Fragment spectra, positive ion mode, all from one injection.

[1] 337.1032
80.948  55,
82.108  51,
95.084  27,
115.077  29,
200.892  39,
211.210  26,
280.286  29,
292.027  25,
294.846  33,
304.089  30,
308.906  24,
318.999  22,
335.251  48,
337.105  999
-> The ion is C18H18NaO5+. Another ion of the same compound would help confirm this. tR 7.4 min.

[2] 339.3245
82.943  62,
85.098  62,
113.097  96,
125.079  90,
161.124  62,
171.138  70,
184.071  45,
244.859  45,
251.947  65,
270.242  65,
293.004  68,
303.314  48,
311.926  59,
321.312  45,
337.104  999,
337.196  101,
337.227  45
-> The ion is C22H43O2+. A better scan would help confirm this. Some main peaks are unassigned, so the spectrum may be mixed. tR 7.4 min.

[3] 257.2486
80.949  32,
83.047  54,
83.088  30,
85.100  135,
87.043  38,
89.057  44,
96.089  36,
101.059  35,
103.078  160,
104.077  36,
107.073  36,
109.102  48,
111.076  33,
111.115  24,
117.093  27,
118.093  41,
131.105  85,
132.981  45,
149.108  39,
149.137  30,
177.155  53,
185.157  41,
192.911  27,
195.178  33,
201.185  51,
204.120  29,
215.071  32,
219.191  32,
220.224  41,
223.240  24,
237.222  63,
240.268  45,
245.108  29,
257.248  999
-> Best ion formula, uncertain: C16H33O2+. tR 7.5 min.

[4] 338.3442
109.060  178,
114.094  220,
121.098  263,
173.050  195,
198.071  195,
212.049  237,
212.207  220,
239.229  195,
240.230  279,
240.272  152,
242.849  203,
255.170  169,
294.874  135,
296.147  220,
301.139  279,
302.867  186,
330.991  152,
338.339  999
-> Best ion formula, uncertain: C22H44NO+. A better scan would help confirm this. tR 7.6 min.

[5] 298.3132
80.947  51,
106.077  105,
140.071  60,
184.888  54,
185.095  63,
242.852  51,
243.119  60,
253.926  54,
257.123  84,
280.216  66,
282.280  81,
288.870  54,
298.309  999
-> Best ion formula, uncertain: C19H40NO+. A better scan would help confirm this. tR 7.8 min.

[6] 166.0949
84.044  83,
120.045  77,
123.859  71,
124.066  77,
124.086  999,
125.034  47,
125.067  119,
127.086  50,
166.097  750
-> C8H12N3O+; most likely C8H11N3O as [M+H]+. No structure assigned. tR 7.9 min.
Fragment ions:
84.044 C4H6NO+ (C4H6N2 lost)
120.045 C7H6NO+ (CH6N2 lost)
124.086 C6H10N3+ (C2H2O lost)
127.086 C6H11N2O+ (C2HN lost)
166.097 precursor

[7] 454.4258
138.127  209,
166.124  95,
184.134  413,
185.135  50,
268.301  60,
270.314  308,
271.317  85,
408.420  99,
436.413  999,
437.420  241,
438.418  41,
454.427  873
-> Tentatively 10-(octadecylamino)-10-oxodecanoic acid, CCCCCCCCCCCCCCCCCCNC(=O)CCCCCCCCC(=O)O or a related isomer (C28H55NO3, [M+H]+). Likely class: Fatty Acyls. tR 8.2 min.
Fragment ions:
138.127 C9H16N+
184.134 C10H18NO2+
268.301 C18H38N+
270.314 C18H40N+
408.420 C27H54NO+ (CH2O2 lost)
436.413 C28H54NO2+ (H2O lost)
454.427 precursor
Ranked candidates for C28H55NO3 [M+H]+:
10-(octadecylamino)-10-oxodecanoic acid, CCCCCCCCCCCCCCCCCCNC(=O)CCCCCCCCC(=O)O: 67%
not listed: 33%

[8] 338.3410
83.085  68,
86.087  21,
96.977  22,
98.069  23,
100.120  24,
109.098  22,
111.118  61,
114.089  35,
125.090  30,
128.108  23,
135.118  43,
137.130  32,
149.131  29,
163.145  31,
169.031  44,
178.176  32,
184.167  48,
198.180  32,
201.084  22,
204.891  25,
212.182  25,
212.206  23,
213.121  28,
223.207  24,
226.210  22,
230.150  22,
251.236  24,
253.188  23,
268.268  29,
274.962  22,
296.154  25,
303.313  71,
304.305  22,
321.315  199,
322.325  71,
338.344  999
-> Probably FA 22:1 amide, C22H43NO, as [M+H]+. tR 8.3 min.

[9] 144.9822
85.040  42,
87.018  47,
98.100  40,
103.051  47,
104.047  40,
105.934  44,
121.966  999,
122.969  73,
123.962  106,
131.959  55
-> Likely inorganic or metal-containing ion. tR 8.3 min.

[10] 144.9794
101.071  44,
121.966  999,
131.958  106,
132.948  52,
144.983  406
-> Likely inorganic or metal-containing ion. tR 8.5 min.

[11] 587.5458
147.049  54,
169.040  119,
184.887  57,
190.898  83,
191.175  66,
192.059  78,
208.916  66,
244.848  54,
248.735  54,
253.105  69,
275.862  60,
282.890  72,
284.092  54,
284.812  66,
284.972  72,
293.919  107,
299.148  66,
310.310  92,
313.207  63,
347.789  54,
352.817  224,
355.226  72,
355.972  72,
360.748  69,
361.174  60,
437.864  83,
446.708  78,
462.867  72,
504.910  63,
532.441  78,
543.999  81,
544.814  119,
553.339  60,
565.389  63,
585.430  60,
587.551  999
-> Best ion formula, uncertain: C36H72N2NaO2+. Another ion of the same compound would help confirm this. tR 8.7 min.

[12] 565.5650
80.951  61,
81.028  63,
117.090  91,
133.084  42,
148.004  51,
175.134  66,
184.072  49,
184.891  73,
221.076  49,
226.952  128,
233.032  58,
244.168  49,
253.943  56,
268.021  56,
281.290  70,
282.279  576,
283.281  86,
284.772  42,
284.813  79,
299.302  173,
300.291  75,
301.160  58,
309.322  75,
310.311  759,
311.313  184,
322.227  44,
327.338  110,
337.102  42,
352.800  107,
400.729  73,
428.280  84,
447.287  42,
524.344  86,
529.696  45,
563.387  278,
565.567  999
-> Best ion formula, uncertain: C36H73N2O2+. tR 8.7 min.
Fragment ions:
117.090 C6H13O2+
282.279 C18H36NO+
300.291 C18H38NO2+
310.311 C20H40NO+
327.338 C20H43N2O+
565.567 precursor
Ranked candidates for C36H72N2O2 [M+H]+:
N-[2-(hexadecanoylamino)ethyl]octadecanamide, CCCCCCCCCCCCCCCCCC(=O)NCCNC(=O)CCCCCCCCCCCCCCC: 29%
N-[4-(hexadecanoylamino)butyl]hexadecanamide, CCCCCCCCCCCCCCCC(=O)NCCCCNC(=O)CCCCCCCCCCCCCCC: 6%
not listed: 65%

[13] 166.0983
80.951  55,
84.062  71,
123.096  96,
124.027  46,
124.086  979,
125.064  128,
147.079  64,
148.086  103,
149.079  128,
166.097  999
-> C8H12N3O+; most likely C8H11N3O as [M+H]+. No structure assigned. A better scan would help confirm this. tR 8.8 min.
Fragment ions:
124.086 C6H10N3+ (C2H2O lost)
148.086 C8H10N3+ (H2O lost)
166.097 precursor
Ranked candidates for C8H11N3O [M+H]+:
N-(2,5-dimethylpyrimidin-4-yl)acetamide, CC(=O)Nc1nc(C)ncc1C (in silico): 7%
CC(=O)Nc1cnc(C)nc1C (in silico): 3%
CC(=O)Nc1nc(C)cnc1C (in silico): 3%
not listed: 87%

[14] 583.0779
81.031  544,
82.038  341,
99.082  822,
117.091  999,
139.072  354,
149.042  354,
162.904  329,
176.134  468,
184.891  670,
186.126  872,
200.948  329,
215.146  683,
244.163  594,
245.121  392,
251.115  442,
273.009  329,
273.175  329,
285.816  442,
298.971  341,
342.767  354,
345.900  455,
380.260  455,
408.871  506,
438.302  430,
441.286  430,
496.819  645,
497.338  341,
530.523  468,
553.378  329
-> Likely inorganic or metal-containing ion. A better scan would help confirm this. tR 8.8 min.

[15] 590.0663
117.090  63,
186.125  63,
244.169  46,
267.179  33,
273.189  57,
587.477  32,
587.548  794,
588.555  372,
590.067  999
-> Likely inorganic or metal-containing ion. A better scan would help confirm this. tR 8.8 min.

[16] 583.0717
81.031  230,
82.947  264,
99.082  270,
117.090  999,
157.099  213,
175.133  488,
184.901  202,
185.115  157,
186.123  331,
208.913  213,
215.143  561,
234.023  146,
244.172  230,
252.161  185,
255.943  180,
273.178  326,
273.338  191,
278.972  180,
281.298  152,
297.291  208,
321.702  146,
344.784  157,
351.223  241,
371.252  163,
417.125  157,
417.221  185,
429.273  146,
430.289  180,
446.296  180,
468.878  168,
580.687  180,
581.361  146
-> Likely inorganic or metal-containing ion. A better scan would help confirm this. tR 8.8 min.

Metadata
MS platform: impact
Study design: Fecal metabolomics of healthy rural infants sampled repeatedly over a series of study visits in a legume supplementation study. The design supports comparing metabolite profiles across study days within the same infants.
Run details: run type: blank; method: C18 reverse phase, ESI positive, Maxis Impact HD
Project: Malawi Legume Study
